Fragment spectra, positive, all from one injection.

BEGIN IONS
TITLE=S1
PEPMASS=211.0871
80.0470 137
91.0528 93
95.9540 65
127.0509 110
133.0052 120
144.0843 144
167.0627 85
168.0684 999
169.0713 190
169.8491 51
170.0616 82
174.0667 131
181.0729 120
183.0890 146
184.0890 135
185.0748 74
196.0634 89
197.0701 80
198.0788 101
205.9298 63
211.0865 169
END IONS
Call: Likely formula C13H10N2O ([M+H]+, ion C13H11N2O+). Retention time: 1.0 min.

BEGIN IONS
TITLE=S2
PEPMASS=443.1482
86.0957 76
130.9979 75
154.0927 63
154.9378 88
161.0593 63 C10H9O2+
167.0937 79 C7H11N4O+
170.1784 66
185.1669 63
185.9603 50
197.0954 79
210.8946 88
213.0914 116 C14H13O2+
213.1233 49
230.1213 53
233.0684 999 C13H10N2NaO+
233.1345 63 C18H17+
234.0723 236
234.1829 45
236.0727 88 C15H10NO2+
242.9514 76
256.1358 62
256.9796 96
260.0959 62
262.8474 73
266.0088 52
269.0651 42
274.9037 108
282.1156 73
286.9474 70
310.1338 39
311.1323 75
316.8951 83
333.0590 86
334.0719 60
334.9372 78
341.1907 40
END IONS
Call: [2M+Na]+ of C13H10N2O; best candidate, uncertain: Pyocyanin, C[n+]1c2ccccc2nc2c([O-])cccc21. This ion alone may not settle the call. Estimated probability 0.67. Retention time: 2.7 min.

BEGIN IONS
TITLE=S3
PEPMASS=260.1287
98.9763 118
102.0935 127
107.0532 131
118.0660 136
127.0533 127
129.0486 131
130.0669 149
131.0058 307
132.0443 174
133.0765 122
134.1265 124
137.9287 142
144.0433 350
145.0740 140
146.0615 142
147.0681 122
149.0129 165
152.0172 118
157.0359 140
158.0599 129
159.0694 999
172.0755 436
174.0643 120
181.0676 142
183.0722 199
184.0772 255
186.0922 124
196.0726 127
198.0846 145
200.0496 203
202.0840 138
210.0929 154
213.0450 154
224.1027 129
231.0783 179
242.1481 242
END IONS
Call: Likely formula C15H17NO3 ([M+H]+, ion C15H18NO3+). Some main peaks are unassigned, so the spectrum may be mixed. Retention time: 3.8 min.

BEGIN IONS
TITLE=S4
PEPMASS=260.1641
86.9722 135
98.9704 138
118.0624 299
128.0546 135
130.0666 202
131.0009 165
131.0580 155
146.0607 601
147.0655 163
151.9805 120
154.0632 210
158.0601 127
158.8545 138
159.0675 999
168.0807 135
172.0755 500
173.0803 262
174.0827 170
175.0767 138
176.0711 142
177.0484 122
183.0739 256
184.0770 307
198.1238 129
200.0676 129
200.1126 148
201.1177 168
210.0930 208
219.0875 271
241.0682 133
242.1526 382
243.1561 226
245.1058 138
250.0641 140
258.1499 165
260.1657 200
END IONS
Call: Losses from the precursor: H2O to 242.1526. Tentative formulas, best first: C16H22NO2+ (score 0.87, explains 34%). If right, neutral C16H21NO2, [M+H]+. Assuming C16H22NO2+: peaks explained: 242.1526 C16H20NO+, 176.0711 C10H10NO2+, 175.0767 C11H11O2+, 172.0755 C11H10NO+, 158.0601 C10H8NO+, 146.0607 C9H8NO+. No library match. Retention time: 3.9 min.

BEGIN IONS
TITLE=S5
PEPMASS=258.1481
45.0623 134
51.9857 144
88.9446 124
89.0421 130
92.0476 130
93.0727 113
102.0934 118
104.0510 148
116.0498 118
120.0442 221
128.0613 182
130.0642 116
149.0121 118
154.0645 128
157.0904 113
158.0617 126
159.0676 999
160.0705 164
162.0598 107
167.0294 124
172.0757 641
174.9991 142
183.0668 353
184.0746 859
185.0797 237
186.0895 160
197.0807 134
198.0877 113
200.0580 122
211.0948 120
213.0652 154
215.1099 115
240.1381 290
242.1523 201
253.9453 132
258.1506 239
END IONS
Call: Losses from the precursor: H2O to 240.1381. Tentative formulas, best first: C16H20NO2+ (score 0.94, explains 53%). If right, neutral C16H19NO2, [M+H]+. Assuming C16H20NO2+: peaks explained: 240.1381 C16H18NO+, 184.0746 C12H10NO+, 172.0757 C11H10NO+, 154.0645 C11H8N+, 130.0642 C9H8N+, 120.0442 C7H6NO+, 116.0498 C8H6N+. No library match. Retention time: 3.9 min.

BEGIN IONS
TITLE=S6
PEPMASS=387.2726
44.9850 38
95.0625 40
97.0790 40
131.0730 40
144.9855 32
178.1228 153 C11H16NO+
181.0970 46 C9H13N2O2+
197.0676 33
203.1258 59 C9H16N4Na+
204.9472 36
205.1306 999 C10H18N2NaO+
206.1345 81
207.1343 31
211.0844 49
212.0873 118
214.0211 31
217.0123 31
220.1127 30
221.0900 33
223.0480 34
223.0850 73
224.0907 84
224.1329 45
225.1101 42
226.1193 34
246.1582 32
252.9139 29
267.0734 38
278.1301 37
291.1755 47
316.0961 30
319.1108 36
323.1229 45
325.1080 38
351.1172 30
367.1263 31
END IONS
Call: Ion formula C20H36N4NaO2+; adduct and structure open. This scan alone may not settle the call. Estimated probability 0.96. Retention time: 4.0 min.

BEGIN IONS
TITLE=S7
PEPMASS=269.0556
75.0207 88
78.9411 94
105.0653 92
115.0541 92
128.0490 81 C9H6N+
129.0448 200 C8H5N2+
130.0304 93
142.0527 187
152.0502 439 C11H6N+
153.0450 214
155.0665 99
166.0509 113
170.0566 389
171.0522 161
178.0515 192
179.0609 774 C12H7N2+ (loss of C2H2O4)
180.0600 125
182.0495 90
183.0685 86
184.0730 84
194.0445 178
197.0356 118
197.0709 130 C12H9N2O+ (loss of C2O3)
198.0415 273
206.0442 236
209.0310 107
210.0504 85
211.0475 95
212.0591 219
214.0398 95
223.0483 290
224.0558 85
226.0383 999
227.0389 277
244.0471 113
251.0448 496
END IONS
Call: Likely Phenazine-1,6-dicarboxylic acid, O=C(O)c1cccc2nc3c(C(=O)O)cccc3nc12 or a close isomer (C14H8N2O4, [M+H]+). Estimated probability 0.81. Retention time: 4.2 min.
Chance of each structure for C14H8N2O4 [M+H]+: Phenazine-1,6-dicarboxylic acid, O=C(O)c1cccc2nc3c(C(=O)O)cccc3nc12: 50% | phenazine-1,9-dicarboxylic acid, O=C(O)c1cccc2nc3cccc(C(=O)O)c3nc12: 4% | not listed: 46%

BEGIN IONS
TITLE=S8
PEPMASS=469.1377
111.0804 87
112.0337 98
124.0354 120
133.0146 92
182.9475 92
198.1574 118
200.1407 138
203.1016 103
223.1222 98
228.0154 151
231.0632 105
233.0406 133
239.1799 103
240.0692 140
245.1221 125
246.0632 999 C13H9N3NaO+
246.0956 138
247.0668 354
247.1117 92 C18H15O+
248.0469 98
265.0468 114
272.0439 96
284.0790 164 C16H11N3NaO+
293.1325 96
320.9955 118
322.9931 98
325.0756 133
329.0156 90
339.1451 140
343.7254 138
351.0054 107
358.9414 94
377.9687 92
415.0274 107
431.8053 114
467.2562 118
END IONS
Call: Best ion formula, uncertain: C26H18N6NaO2+. This ion alone may not settle the call. Estimated probability 0.59. Retention time: 4.3 min.

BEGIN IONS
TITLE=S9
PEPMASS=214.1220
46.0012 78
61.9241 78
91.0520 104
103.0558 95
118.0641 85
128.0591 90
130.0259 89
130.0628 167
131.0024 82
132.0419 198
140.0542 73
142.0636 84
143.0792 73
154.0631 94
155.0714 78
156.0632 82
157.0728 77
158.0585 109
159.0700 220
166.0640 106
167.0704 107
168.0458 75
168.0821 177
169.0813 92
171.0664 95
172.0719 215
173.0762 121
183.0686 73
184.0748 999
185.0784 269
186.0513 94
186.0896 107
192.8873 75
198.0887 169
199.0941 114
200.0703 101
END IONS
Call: Losses from the precursor: C2H4 to 186.0896, C4H8 to 158.0585. Tentative formulas, best first: C14H16NO+ (score 0.31, explains 26%). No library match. Retention time: 4.4 min.

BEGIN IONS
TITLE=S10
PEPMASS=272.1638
86.0975 108 C5H12N+
104.0490 112 C7H6N+
113.0564 112
118.0369 88
130.0656 174 C9H8N+
155.0689 83
158.0584 231
159.0669 999
159.0915 155
160.0681 132
172.0764 790 C11H10NO+
173.0840 233
174.0851 83
177.0410 293
179.0627 92
183.0679 257
184.0747 199 C12H10NO+ (loss of C5H12O)
184.1188 97
185.0723 86
186.0558 91 C11H8NO2+ (loss of C6H14)
186.0893 94
196.0788 158
197.0833 163
199.0957 80
201.0782 86
207.0526 99
210.0931 174 C14H12NO+ (loss of C3H10O)
211.1053 150
212.0885 123
213.0826 99
216.1006 92 C13H14NO2+ (loss of C4H8)
218.1116 97
228.1023 84 C14H14NO2+ (loss of C3H8)
254.1583 88
256.1994 91
272.1647 859 C17H22NO2+ (precursor)
END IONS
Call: Likely formula C17H21NO2 ([M+H]+, ion C17H22NO2+). Estimated probability 0.82. Retention time: 4.8 min.

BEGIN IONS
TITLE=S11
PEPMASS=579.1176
82.9813 147
181.0674 114 C10H13OS+
207.0558 746
219.0222 243
225.0659 866
226.0824 160 C9H12N3O4+
226.1341 125 C14H16N3+
235.8344 118
237.0304 357
244.0494 175
253.0439 999
255.0448 392
255.8972 116
256.8489 150
262.0465 366 C11H8N3O5+
263.0536 154
266.1513 120
269.0259 191 C15H9O3S+
273.0542 444
275.0552 147
281.0287 156
282.0287 120
299.0310 334
313.1234 123
317.0469 359
318.0390 118
335.0557 177
336.0622 135
353.1237 125
355.0576 189
448.9828 156
461.1016 118
479.0975 129 C26H15N4O6+
487.0753 214 C25H15N2O9+ (loss of C2H8N2S)
505.0677 193 C25H17N2O8S+ (loss of C2H6N2O)
505.1812 143
END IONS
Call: Best ion formula, uncertain: C27H23N4O9S+. This scan alone may not settle the call. Estimated probability 0.74. Retention time: 4.8 min.

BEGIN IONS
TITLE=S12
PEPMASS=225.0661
91.0528 77
107.0550 94
115.0603 70
120.0430 73
120.9092 69
121.0294 90 C7H5O2+
125.0389 84
126.0423 55
128.0484 167 C9H6N+ (loss of C4H3NO2)
130.0642 93
136.0856 91
151.0381 75
152.0491 271 C11H6N+ (loss of C2H3NO2)
152.1052 94
153.0474 56
154.0481 97
156.0779 124
168.0790 76
170.0591 76 C11H8NO+ (loss of C2HNO)
170.0926 38
171.0567 80 C10H7N2O+ (loss of C3H2O)
172.0685 53
174.1951 80
178.0532 63
179.0594 999 C12H7N2+ (loss of CH2O2)
179.7962 107
180.0609 146
182.0797 46
197.0715 90 C12H9N2O+ (loss of CO)
207.0466 90
207.0895 45
END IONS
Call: [M+H]+ of C13H8N2O2; best candidate, uncertain: phenazine-1-carboxylic acid, O=C(O)c1cccc2nc3ccccc3nc12. Estimated probability 0.56. Retention time: 5.1 min.
Chance of each structure for C13H8N2O2 [M+H]+: phenazine-1-carboxylic acid, O=C(O)c1cccc2nc3ccccc3nc12: 56% | 1,10-phenanthroline-2-carboxylic acid, O=C(O)c1ccc2ccc3cccnc3c2n1: 4% | phenazine-2-carboxylic acid, O=C(O)c1ccc2nc3ccccc3nc2c1: 4% | not listed: 36%

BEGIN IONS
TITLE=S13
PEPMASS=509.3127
131.0048 51
147.9832 51
190.8856 44
207.1329 55
219.0640 72
223.0450 56
230.8578 58
244.1686 59
245.1688 77
262.0618 65
264.1415 63
265.1407 44
265.1634 46
266.1518 999
267.0279 47
267.1553 228
268.1986 62
270.0607 58
277.1331 57
284.1609 170 C16H23NNaO2+
285.2227 41 C20H29O+
289.0188 50
310.2460 56
317.0616 62
326.1805 50
359.2429 63 C23H32N2Na+
360.9628 47
363.0394 57
369.1056 44
376.0890 59
378.8891 56
400.9747 42
407.0158 43
427.0148 62
428.0629 45
507.3376 41
END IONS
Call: [2M+Na]+ of C16H21NO; best candidate, uncertain: HHQ, CCCCCCCc1cc(=O)c2ccccc2[nH]1. This ion alone may not settle the call. Estimated probability 0.65. Retention time: 5.4 min.

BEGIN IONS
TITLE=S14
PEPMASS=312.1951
78.0762 125
108.0920 110
112.9907 125
115.0518 132
145.0641 136 C10H9O+
146.0594 136 C9H8NO+
150.0186 115
155.0721 108
158.0598 117 C10H8NO+
159.0672 999
159.0948 121
160.0389 112 C9H6NO2+
160.0721 149
167.0266 113
167.0497 113 C12H7O+
172.0760 458 C11H10NO+
173.0808 138
182.9418 115
183.0664 422
183.0977 167
183.7816 132
184.0762 221 C12H10NO+
185.0800 214
186.0912 153 C12H12NO+
198.0898 686 C13H12NO+
199.0972 186
200.1078 126 C13H14NO+
202.0797 130
205.0748 154
210.0936 173
214.1195 180
255.0708 141
294.1845 197 C20H24NO+ (loss of H2O)
296.2007 128
297.2001 134
312.1914 173
END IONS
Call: Likely formula C20H25NO2 ([M+H]+, ion C20H26NO2+). Estimated probability 0.83. Retention time: 5.5 min.

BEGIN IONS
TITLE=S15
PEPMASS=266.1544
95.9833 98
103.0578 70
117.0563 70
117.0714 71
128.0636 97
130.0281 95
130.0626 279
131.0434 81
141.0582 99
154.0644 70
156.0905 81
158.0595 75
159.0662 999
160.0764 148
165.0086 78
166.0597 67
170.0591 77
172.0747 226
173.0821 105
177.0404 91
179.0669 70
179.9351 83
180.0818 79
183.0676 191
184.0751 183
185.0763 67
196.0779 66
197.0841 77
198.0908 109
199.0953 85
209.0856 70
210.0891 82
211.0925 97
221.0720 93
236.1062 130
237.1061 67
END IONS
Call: Best ion formula, uncertain: C18H20NO+. Some main peaks are unassigned, so the spectrum may be mixed. Retention time: 5.7 min.

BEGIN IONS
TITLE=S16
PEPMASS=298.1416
82.0712 99
101.0277 97
102.0292 96
105.8676 102
109.0658 88 C7H9O+
120.0496 85
133.0650 91 C9H9O+
135.1159 102 C10H15+
149.0563 116
156.0806 79 C11H10N+
159.0599 93
162.0535 161
168.0844 103
171.0638 87
172.0710 76
184.0703 78
186.0512 97
188.0753 84
196.0659 75
198.0901 75 C13H12NO+
201.0725 88
207.0641 79
212.0669 91
214.0859 75 C13H12NO2+ (loss of C5H8O)
223.0636 81
224.0721 999 C14H10NO2+ (loss of C4H10O)
225.0742 146
226.0773 138
235.0993 84
238.0848 210 C15H12NO2+ (loss of C3H8O)
239.0843 100
262.1246 78 C18H16NO+ (loss of 2 H2O)
270.1487 81 C17H20NO2+ (loss of CO)
281.1458 146
282.1924 71
284.0253 90
END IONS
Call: Likely formula C18H19NO3 ([M+H]+, ion C18H20NO3+). This scan alone may not settle the call. Estimated probability 0.81. Retention time: 5.7 min.

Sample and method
Source given for the study: Homo sapiens
Instrument: maXis
Preparation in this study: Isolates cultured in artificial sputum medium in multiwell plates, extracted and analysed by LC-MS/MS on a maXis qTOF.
Material: culture
Medium: artificial sputum medium
Data set: CF Strains ASM Media
